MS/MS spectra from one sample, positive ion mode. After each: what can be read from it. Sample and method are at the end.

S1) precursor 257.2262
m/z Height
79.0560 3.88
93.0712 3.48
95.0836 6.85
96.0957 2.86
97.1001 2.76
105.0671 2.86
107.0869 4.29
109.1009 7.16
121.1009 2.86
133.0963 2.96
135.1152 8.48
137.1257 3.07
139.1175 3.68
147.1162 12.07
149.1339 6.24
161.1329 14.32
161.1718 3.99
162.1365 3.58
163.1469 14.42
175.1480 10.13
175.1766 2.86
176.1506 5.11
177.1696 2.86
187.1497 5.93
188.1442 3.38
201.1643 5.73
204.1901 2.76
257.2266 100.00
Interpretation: Best ion formula, uncertain: C19H29+. RT = 5.5 min.
Peak formulas, by exact mass: 79.0560 = C6H7+ loss of C13H22; 93.0712 = C7H9+ loss of C12H20; 97.1001 = C7H13+ loss of C12H16; 107.0869 = C8H11+ loss of C11H18; 109.1009 = C8H13+ loss of C11H16; 121.1009 = C9H13+ loss of C10H16; 135.1152 = C10H15+ loss of C9H14; 147.1162 = C11H15+ loss of C8H14; 149.1339 = C11H17+ loss of C8H12; 161.1329 = C12H17+ loss of C7H12; 163.1469 = C12H19+ loss of C7H10; 175.1480 = C13H19+ loss of C6H10; 187.1497 = C14H19+ loss of C5H10; 201.1643 = C15H21+ loss of C4H8; 257.2266 = precursor

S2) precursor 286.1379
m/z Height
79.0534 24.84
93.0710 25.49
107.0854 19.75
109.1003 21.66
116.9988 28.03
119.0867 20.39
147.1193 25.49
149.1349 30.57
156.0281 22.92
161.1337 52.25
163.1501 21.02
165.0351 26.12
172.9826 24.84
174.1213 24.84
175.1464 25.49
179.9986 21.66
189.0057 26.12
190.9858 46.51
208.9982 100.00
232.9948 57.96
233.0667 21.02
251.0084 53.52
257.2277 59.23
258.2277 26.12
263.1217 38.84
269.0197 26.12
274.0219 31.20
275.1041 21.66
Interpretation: Fragments with one fitting formula: 93.0710 C7H9+. No formula scored well. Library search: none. RT = 5.5 min

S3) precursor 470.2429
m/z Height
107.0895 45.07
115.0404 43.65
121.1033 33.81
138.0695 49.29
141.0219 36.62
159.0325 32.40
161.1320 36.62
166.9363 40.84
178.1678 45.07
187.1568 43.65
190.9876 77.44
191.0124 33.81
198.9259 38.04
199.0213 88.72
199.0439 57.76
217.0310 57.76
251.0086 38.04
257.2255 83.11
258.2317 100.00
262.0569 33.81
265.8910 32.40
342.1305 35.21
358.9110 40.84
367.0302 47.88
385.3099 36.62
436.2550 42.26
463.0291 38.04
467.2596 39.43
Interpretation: Neutral losses: H2S to 436.2550. No formula scored well. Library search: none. RT = 5.5 min

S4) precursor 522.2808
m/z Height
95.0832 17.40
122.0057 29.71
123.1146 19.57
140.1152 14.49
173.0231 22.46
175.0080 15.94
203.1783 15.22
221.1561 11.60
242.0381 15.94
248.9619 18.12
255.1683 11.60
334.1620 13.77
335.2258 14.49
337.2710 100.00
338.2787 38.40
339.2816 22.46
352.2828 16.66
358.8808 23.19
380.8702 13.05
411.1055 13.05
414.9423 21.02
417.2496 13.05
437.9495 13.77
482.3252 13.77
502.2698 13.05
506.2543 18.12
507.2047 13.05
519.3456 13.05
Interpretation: Tentatively the lipid LPS 18:2 (C24H44NO9P, [M+H]+). RT = 5.5 min.
Peak formulas, by exact mass: 203.1783 = C15H23+; 221.1561 = C14H21O2+; 334.1620 = C11H29NO8P+ loss of C13H16O; 337.2710 = C21H37O3+ loss of C3H8NO6P; 338.2787 = C17H41NO3P+ loss of C7H4O6; 352.2828 = C21H38NO3+ loss of C3H7O6P; 506.2543 = C23H41NO9P+ loss of CH4

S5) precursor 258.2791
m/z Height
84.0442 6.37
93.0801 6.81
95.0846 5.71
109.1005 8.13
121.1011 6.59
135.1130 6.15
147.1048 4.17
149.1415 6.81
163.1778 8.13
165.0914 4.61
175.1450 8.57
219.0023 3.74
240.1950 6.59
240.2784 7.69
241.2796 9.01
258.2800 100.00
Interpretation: Best ion formula, uncertain: C16H36NO+. A better scan would help confirm this. RT = 5.5 min

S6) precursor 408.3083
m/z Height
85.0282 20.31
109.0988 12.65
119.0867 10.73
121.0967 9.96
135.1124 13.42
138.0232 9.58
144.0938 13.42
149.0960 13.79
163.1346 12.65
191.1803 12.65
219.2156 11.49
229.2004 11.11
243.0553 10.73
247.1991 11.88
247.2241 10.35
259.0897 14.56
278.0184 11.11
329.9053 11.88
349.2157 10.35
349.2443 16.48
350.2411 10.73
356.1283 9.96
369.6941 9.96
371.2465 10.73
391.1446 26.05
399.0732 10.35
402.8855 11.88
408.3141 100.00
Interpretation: Best ion formula, uncertain: C24H42NO4+. A better scan would help confirm this. Some main peaks are unassigned, so the spectrum may be mixed. RT = 5.5 min

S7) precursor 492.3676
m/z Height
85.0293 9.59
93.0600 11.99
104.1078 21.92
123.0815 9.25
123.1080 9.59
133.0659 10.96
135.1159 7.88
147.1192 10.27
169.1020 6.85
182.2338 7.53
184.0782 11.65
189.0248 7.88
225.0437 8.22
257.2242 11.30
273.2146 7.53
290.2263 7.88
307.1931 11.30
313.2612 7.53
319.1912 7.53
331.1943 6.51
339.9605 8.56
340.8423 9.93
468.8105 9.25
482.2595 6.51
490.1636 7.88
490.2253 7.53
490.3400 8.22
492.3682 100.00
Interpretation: Fragments with one fitting formula: 104.1078 C5H14NO+, 85.0293 C4H5O2+. Possible markers: 104.1078 (choline). No formula scored well. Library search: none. RT = 5.5 min

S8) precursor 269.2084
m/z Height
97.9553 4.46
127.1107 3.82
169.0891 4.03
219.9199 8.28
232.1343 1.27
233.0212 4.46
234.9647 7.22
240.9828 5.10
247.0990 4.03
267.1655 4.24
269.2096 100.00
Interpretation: Best ion formula, uncertain: C16H29O3+. A better scan would help confirm this. RT = 5.6 min

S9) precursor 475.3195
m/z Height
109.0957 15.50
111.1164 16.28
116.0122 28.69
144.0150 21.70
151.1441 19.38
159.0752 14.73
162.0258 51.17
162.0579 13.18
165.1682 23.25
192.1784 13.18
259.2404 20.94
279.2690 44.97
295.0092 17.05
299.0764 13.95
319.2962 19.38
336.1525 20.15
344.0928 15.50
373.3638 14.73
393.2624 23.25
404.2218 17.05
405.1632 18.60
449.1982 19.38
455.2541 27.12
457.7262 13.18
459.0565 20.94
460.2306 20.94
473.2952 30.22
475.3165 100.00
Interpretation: Fragments with one fitting formula: 111.1164 C8H15+. No formula scored well. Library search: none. RT = 5.7 min

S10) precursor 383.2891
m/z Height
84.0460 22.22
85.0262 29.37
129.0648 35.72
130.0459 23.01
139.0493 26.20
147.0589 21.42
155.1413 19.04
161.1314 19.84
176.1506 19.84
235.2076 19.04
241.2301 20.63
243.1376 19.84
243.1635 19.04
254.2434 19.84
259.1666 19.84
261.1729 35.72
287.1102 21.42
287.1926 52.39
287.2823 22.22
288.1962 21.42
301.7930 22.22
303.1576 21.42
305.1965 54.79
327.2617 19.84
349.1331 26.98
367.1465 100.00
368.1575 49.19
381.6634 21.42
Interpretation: The ion is C21H39N2O4+. A better scan would help confirm this. Some main peaks are unassigned, so the spectrum may be mixed. RT = 5.8 min

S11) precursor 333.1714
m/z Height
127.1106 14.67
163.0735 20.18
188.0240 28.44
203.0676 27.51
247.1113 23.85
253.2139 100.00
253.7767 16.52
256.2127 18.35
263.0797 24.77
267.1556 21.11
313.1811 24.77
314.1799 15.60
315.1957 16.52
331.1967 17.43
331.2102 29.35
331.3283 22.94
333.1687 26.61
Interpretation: Best ion formula, uncertain: C14H30NaO5S+. A better scan would help confirm this. RT = 5.9 min

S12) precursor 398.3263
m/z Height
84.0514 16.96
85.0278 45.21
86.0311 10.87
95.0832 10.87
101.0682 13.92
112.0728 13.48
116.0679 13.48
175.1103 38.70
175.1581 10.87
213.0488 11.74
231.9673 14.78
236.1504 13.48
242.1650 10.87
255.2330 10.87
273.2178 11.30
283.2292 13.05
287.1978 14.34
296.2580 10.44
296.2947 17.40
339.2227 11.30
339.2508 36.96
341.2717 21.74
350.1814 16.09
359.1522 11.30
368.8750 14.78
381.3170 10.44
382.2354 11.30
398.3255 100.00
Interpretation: Best ion formula, uncertain: C23H44NO4+. RT = 6.0 min

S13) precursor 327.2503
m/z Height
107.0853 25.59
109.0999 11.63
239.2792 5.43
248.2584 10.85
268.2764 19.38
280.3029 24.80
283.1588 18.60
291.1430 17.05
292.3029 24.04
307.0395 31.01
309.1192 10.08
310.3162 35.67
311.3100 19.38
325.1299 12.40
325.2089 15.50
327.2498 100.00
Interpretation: Best ion formula, uncertain: C19H35O4+. A better scan would help confirm this. RT = 6.0 min

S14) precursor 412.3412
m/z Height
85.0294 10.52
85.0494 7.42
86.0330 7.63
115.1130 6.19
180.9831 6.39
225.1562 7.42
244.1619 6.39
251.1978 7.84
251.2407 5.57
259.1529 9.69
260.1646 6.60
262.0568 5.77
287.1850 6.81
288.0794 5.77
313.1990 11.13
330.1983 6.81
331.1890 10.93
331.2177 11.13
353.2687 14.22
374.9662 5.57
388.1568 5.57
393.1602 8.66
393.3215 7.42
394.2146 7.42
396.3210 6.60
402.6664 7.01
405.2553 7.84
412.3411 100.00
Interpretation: Best ion formula, uncertain: C24H46NO4+. A better scan would help confirm this. RT = 6.0 min

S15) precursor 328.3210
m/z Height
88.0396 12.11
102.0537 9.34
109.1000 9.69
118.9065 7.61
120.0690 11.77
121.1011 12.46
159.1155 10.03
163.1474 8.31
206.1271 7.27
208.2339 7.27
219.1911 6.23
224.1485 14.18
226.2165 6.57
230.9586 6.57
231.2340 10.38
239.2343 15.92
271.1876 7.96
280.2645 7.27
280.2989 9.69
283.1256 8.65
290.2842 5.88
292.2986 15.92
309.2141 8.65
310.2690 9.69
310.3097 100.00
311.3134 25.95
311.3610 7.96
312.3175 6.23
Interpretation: C20H42NO2+; most likely C20H41NO2 as [M+H]+. No structure assigned. RT = 6.0 min.
Peak formulas, by exact mass: 88.0396 = C3H6NO2+; 102.0537 = C4H8NO2+; 109.1000 = C8H13+; 121.1011 = C9H13+; 163.1474 = C12H19+ loss of C8H23NO2; 226.2165 = C14H28NO+ loss of C6H14O; 231.2340 = C14H31O2+ loss of C6H11N; 239.2343 = C16H31O+ loss of C4H11NO; 280.2645 = C18H34NO+ loss of C2H8O; 280.2989 = C19H38N+ loss of CH4O2; 292.2986 = C20H38N+ loss of 2 H2O; 310.3097 = C20H40NO+ loss of H2O

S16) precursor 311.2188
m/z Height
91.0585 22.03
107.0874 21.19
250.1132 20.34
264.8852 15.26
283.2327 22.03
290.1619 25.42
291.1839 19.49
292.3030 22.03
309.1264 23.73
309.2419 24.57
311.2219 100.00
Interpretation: Best ion formula, uncertain: C16H32NaO4+. Another ion of the same compound would help confirm this. RT = 6.1 min

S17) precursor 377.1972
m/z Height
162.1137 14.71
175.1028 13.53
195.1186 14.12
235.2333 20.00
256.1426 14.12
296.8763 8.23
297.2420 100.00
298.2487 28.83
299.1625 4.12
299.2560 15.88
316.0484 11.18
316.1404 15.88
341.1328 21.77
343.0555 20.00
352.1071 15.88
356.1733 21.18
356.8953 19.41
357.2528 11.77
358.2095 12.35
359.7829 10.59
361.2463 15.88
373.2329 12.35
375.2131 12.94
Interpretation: The ion is C16H34NaO6S+. A better scan would help confirm this. Some main peaks are unassigned, so the spectrum may be mixed. RT = 6.1 min

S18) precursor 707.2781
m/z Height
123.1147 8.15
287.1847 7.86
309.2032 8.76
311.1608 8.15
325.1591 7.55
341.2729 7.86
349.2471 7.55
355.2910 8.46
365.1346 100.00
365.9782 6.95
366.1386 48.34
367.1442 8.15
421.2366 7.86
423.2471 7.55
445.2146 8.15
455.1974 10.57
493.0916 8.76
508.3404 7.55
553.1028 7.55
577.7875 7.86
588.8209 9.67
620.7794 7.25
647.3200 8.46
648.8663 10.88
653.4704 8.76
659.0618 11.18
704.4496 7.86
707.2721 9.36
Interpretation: Tentatively Di(propylene glycol) dibenzoate, CC(COCC(C)OC(=O)c1ccccc1)OC(=O)c1ccccc1 (C20H22O5, [2M+Na]+). Another ion of the same compound would help confirm this. RT = 6.1 min.
Peak formulas, by exact mass: 349.2471 = C23H34NaO+; 423.2471 = C25H36NaO4+; 493.0916 = C27H18NaO8+

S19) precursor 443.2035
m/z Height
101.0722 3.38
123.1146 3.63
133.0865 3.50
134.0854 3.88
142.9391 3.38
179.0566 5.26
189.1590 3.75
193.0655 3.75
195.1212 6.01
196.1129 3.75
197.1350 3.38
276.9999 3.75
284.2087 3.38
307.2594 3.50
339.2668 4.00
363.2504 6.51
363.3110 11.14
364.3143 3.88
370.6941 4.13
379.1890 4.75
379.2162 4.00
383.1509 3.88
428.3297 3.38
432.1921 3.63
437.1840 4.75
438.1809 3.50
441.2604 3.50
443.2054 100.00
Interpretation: Neutral losses: CH2O2 + H2O to 379.1890, SO3 to 363.2504. Fragments with one fitting formula: 101.0722 C4H9N2O+. No formula scored well. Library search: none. RT = 6.1 min

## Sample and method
Organism: Homo sapiens
Mass spectrometer: maXis
Time: Week 7
Method: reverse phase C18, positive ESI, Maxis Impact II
Material: skin swab, armpit
Clinical group: healthy
Dataset: Lululemon clothes study
